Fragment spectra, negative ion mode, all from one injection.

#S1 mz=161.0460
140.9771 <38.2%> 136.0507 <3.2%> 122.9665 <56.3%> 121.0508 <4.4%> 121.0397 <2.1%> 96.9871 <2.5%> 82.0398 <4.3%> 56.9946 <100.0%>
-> Best ion formula, uncertain: C6H9O5-. Another ion of the same compound would help confirm this. Some main peaks are unassigned, so the spectrum may be mixed. Retention 1433 s. Collision energy 35.

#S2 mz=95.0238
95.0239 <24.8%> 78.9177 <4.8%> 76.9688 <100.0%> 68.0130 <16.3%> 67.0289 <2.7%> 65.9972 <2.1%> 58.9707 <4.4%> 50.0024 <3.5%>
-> Small ions: 68.0130 C3H2NO-. No confident formula. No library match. The spectrum may be mixed. Retention 1418 s. Collision energy 35.

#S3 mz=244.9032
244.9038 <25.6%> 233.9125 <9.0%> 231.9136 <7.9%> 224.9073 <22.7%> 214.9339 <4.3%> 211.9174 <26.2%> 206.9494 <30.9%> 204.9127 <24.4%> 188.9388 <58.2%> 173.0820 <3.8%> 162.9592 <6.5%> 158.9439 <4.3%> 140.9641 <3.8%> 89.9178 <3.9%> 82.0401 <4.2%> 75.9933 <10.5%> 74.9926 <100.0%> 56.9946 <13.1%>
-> Likely inorganic or metal-containing ion. (p = 0.80). Retention 1348 s. Collision energy 35.

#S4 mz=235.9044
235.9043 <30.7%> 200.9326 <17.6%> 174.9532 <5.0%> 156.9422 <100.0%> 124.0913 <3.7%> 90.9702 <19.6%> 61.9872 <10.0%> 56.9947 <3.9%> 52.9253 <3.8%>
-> Likely inorganic or metal-containing ion. (p = 0.80). Retention 1372 s. Collision energy 35.

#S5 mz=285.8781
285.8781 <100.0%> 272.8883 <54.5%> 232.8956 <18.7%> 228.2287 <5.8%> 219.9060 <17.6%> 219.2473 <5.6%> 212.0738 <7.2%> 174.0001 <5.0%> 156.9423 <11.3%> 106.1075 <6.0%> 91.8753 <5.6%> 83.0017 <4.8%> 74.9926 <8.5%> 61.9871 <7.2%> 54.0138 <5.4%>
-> Likely inorganic or metal-containing ion. (p = 0.80). Retention 1339 s. Collision energy 35.

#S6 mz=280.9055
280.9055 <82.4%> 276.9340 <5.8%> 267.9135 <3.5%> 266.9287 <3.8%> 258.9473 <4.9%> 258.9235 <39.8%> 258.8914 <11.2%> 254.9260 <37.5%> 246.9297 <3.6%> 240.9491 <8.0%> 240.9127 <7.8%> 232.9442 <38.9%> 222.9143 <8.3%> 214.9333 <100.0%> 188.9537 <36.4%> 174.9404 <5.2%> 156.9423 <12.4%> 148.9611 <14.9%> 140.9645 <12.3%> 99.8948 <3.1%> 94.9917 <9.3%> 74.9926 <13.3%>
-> Likely inorganic or metal-containing ion. (p = 0.80). Retention 1417 s. Collision energy 35.

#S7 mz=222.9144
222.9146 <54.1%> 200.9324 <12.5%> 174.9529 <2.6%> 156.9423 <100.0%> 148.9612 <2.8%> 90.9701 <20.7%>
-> Likely inorganic or metal-containing ion. (p = 0.80). Retention 1352 s. Collision energy 35.

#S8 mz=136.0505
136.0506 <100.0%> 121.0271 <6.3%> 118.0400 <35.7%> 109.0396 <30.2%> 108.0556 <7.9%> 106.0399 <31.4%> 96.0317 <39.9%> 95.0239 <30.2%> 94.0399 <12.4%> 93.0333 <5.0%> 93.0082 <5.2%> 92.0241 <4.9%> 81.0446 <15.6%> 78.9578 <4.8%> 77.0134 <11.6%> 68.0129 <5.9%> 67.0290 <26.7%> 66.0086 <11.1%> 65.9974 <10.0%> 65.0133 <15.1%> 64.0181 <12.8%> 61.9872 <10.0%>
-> Mass differences fit H2O to 118.0400, HCN to 109.0396, CH2O to 106.0399, C2H2O to 94.0399. Small ions: 118.0400 C6H4N3-, 109.0396 C5H5N2O-, 108.0556 C5H6N3-, 106.0399 C5H4N3-, 95.0239 C4H3N2O-, 94.0399 C4H4N3-, 92.0241 C4H2N3-, 81.0446 C4H5N2-, 68.0129 C3H2NO-, 67.0290 C3H3N2-, 64.0181 C4H2N-. No confident formula. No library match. Retention 1354 s. Collision energy 35.

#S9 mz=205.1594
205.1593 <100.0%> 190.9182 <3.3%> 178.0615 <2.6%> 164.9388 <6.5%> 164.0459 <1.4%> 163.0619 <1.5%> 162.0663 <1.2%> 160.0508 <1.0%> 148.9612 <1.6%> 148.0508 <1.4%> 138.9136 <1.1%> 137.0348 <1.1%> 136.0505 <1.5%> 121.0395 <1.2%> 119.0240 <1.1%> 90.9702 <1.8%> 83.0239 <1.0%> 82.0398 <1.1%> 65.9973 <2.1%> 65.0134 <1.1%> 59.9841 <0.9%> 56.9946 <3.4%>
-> No confident formula. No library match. Retention 1383 s. Collision energy 35.

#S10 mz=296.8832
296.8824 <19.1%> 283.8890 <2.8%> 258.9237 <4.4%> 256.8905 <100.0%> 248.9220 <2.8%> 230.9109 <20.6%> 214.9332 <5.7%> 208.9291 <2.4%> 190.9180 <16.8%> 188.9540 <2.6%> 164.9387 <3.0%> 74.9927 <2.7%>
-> Likely inorganic or metal-containing ion. (p = 0.80). Retention 1375 s. Collision energy 35.

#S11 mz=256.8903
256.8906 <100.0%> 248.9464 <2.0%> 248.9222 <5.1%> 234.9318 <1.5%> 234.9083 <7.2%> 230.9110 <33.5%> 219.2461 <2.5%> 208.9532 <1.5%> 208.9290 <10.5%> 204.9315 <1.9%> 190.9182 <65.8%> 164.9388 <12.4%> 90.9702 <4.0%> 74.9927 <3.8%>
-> Likely inorganic or metal-containing ion. (p = 0.80). Retention 1381 s. Collision energy 35.

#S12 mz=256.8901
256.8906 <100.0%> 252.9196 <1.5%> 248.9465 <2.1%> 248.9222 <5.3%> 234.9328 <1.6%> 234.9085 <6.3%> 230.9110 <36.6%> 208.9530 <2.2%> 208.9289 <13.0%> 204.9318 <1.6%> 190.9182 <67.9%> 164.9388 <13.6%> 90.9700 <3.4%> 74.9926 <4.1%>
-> Likely inorganic or metal-containing ion. (p = 0.80). Retention 1352 s. Collision energy 35.

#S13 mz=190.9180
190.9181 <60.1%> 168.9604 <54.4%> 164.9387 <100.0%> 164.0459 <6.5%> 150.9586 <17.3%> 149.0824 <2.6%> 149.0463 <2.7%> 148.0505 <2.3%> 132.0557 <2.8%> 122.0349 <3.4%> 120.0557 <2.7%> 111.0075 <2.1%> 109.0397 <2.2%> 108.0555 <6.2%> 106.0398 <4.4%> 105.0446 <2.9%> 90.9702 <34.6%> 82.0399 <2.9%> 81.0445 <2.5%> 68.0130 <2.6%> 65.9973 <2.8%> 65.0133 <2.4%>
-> Likely inorganic or metal-containing ion. (p = 0.80) The spectrum may be mixed. Retention 1335 s. Collision energy 35.

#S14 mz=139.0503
139.0501 <100.0%> [precursor] 119.0216 <19.7%> 116.0951 <19.3%> 110.1513 <20.3%> 109.0397 <36.3%> [C5H5N2O- (CH2O lost)] 97.0507 <30.1%> 97.0395 <89.5%> [C4H5N2O- (C2H2O lost)] 82.0397 <56.7%> 81.0447 <81.5%> [C4H5N2- (C2H2O2 lost)] 60.9886 <22.9%>
-> Best ion formula, uncertain: C6H7N2O2-. (p = 0.89). Retention 1338 s. Collision energy 35.

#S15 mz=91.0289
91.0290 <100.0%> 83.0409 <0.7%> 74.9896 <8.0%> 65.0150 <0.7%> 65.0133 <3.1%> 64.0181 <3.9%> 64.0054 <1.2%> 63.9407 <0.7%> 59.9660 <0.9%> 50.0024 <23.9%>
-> Small ions: 64.0181 C4H2N-. No confident formula. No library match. The spectrum may be mixed. Retention 1418 s. Collision energy 35.

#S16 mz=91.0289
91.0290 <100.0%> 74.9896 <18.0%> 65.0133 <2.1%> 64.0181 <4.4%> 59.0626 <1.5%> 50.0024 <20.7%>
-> Small ions: 64.0181 C4H2N-. No confident formula. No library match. The spectrum may be mixed. Retention 1369 s. Collision energy 35.

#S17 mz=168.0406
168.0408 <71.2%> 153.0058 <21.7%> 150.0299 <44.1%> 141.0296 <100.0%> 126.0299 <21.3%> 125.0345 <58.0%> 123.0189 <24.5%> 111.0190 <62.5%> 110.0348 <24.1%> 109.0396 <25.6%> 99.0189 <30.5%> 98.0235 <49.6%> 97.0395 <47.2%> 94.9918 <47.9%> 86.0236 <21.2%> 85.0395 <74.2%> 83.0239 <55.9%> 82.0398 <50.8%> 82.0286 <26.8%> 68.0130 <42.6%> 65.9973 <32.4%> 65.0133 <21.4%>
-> Mass differences fit H2O to 150.0299, HCN to 141.0296, HNCO to 125.0345, C3H2O3 to 82.0398. Small ions: 141.0296 C5H5N2O3-, 125.0345 C5H5N2O2-, 123.0189 C5H3N2O2-, 111.0190 C4H3N2O2-, 110.0348 C4H4N3O-, 109.0396 C5H5N2O-, 99.0189 C3H3N2O2-, 98.0235 C4H4NO2-, 97.0395 C4H5N2O-, 86.0236 C3H4NO2-, 85.0395 C3H5N2O-, 83.0239 C3H3N2O-, 82.0398 C3H4N3-, 82.0286 C4H4NO-, 68.0130 C3H2NO-. No confident formula. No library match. Retention 1411 s. Collision energy 35.

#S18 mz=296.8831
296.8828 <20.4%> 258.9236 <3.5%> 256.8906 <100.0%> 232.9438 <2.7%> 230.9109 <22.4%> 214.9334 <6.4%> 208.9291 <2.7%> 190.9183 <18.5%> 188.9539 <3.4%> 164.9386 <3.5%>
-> Likely inorganic or metal-containing ion. (p = 0.80). Retention 1328 s. Collision energy 35.

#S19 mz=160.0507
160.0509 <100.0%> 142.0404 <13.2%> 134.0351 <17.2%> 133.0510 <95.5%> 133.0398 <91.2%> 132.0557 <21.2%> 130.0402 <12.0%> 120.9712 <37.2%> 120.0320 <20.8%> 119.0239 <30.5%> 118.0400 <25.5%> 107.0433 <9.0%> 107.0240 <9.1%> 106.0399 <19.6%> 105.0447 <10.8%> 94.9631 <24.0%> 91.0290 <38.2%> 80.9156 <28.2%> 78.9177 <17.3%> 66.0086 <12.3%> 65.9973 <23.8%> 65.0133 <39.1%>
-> Mass differences fit HCN to 133.0398, CO to 132.0557, C2H2O to 118.0400. Small ions: 132.0557 C7H6N3-, 118.0400 C6H4N3-, 106.0399 C5H4N3-, 105.0447 C6H5N2-, 91.0290 C5H3N2-. No confident formula. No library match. Retention 1380 s. Collision energy 35.

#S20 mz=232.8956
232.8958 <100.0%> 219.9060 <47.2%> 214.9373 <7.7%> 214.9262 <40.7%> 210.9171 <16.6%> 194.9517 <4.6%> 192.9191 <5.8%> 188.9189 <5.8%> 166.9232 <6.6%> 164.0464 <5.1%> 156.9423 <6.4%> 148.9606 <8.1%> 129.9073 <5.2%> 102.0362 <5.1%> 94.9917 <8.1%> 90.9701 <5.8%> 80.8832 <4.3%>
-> Likely inorganic or metal-containing ion. (p = 0.80). Retention 1340 s. Collision energy 35.

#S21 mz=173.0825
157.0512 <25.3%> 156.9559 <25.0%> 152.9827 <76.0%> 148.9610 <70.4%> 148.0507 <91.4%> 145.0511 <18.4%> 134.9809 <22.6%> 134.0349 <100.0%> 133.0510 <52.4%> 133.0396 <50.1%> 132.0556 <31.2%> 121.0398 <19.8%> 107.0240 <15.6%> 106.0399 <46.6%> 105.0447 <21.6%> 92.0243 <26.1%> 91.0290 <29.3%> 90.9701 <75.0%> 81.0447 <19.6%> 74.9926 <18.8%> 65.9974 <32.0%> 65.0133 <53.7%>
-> Small ions: 133.0510 C6H5N4-, 132.0556 C7H6N3-, 106.0399 C5H4N3-, 105.0447 C6H5N2-, 92.0243 C4H2N3-, 91.0290 C5H3N2-, 81.0447 C4H5N2-. No confident formula. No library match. The spectrum may be mixed. Retention 1329 s. Collision energy 35.

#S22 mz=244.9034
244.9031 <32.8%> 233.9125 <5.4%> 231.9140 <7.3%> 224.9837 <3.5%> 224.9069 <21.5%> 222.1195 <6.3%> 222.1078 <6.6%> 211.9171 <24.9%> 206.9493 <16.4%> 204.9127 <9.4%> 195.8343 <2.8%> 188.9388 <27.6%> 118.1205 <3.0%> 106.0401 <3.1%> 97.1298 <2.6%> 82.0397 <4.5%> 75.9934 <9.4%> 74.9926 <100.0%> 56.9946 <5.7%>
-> Likely inorganic or metal-containing ion. (p = 0.80). Retention 1385 s. Collision energy 35.

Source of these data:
Mass spectrometer: Q Exactive
Dose: 90 nM
Material: marine particulate matter on filter
Treatment: 13C7,15N-labelled homarine
Time: 24 hours
Method: HILIC negative mode DDA
Setting: Puget Sound seawater, 8 m depth, summer
Latitude and longitude as deposited: 48.15 N, 123.01 W
Title: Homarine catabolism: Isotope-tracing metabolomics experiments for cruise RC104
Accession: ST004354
